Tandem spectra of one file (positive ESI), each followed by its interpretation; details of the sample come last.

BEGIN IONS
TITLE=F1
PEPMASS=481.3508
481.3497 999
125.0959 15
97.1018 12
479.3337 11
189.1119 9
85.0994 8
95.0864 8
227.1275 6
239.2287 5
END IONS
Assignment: Ion formula probably C26H50NaO6+. Another ion of the same compound would help confirm this. Eluted at 456 s.
Peaks: 97.1018 = C7H13+; 125.0959 = C8H13O+; 189.1119 = C9H17O4+; 227.1275 = C12H19O4+; 481.3497 = C26H50NaO6+ (precursor)

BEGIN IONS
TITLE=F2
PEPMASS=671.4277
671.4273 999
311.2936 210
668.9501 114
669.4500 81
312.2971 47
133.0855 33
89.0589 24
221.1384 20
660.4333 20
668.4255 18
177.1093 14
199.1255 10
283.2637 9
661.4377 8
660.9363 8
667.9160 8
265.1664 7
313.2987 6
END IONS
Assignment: Low-mass fragments fit 133.0855 C6H13O3+, 89.0589 C4H9O2+. Eluted at 457 s.

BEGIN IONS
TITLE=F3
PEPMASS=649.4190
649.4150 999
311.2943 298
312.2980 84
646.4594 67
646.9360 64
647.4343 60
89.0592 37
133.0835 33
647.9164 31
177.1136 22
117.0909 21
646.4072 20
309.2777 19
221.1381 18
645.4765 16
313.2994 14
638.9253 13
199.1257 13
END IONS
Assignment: Low-mass fragments fit 117.0909 C6H13O2+, 89.0592 C4H9O2+. Eluted at 457 s.
